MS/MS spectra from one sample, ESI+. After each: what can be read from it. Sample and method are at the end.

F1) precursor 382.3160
[81.0699,29] (C6H9+); [95.0854,35] (C7H11+); [107.0854,39] (C8H11+); [109.1012,34] (C8H13+); [115.1116,54] (C7H15O+); [117.0909,39] (C6H13O2+); [121.1010,29]; [173.1534,100] (C10H21O2+); [181.1220,34] (C11H17O2+); [287.1999,36]; [301.2154,44]; [329.2104,44]; [329.2473,37]; [333.2055,28]; [341.1731,26]; [347.2213,78]; [347.2584,31]; [365.2317,30]
Identity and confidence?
Likely formula C19H40O6 ([M+NH4]+, ion C19H44NO6+). Likely class: Organooxygen compounds. This scan alone may not settle the call. RT = 581 s.
Candidates for C19H40O6 [M+NH4]+, with the chance of each: 0.06 5,8,11,14-tetramethyl-4,7,10,13,16-pentaoxaicosan-2-ol, CCCCOCC(C)OCC(C)OCC(C)OCC(C)OCC(C)O; 0.04 CCCCOC(C)COC(C)COC(C)COC(C)COC(C)CO; 0.90 something else

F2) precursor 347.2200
[81.0699,25] (C6H9+); [93.0698,19] (C7H9+); [95.0853,33] (C7H11+); [105.0697,19] (C8H9+); [107.0853,26] (C8H11+); [109.1010,28] (C8H13+); [119.0853,24] (C9H11+); [121.1010,29]; [129.0180,39] (C5H5O4+); [133.1010,20]; [145.1009,19]; [251.1790,22] (C19H23+ (loss of C2H8O4)); [269.1894,24] (C19H25O+ (loss of C2H6O3)); [311.1996,19] (C21H27O2+ (loss of 2 H2O)); [315.1946,87] (C20H27O3+ (loss of CH4O)); [329.1726,25]; [329.2105,30] (C21H29O3+ (loss of H2O)); [347.2195,100] (C21H31O4+ precursor)
Best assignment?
Likely formula C21H30O4 ([M+H]+, ion C21H31O4+). RT = 573 s

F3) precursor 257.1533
[81.0698,12] (C6H9+); [95.0853,17] (C7H11+); [109.1010,13] (C8H13+); [157.1010,14] (C12H13+); [169.1010,12] (C13H13+ (loss of C4H8O2)); [171.1164,13] (C13H15+ (loss of C4H6O2)); [183.1166,12] (C14H15+ (loss of C3H6O2)); [197.1321,29] (C15H17+ (loss of C2H4O2)); [199.1113,91] (C14H15O+ (loss of C3H6O)); [199.1476,17] (C15H19+ (loss of C2H2O2)); [211.1480,20] (C16H19+ (loss of CH2O2)); [215.1431,14] (C15H19O+ (loss of C2H2O)); [225.0729,19]; [229.1582,12] (C16H21O+ (loss of CO)); [239.1432,23] (C17H19O+ (loss of H2O)); [239.1800,13]; [240.0962,100]; [257.1517,80] (C17H21O2+ precursor)
Identity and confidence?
Composition C17H21O2+; not identified further. RT = 574 s
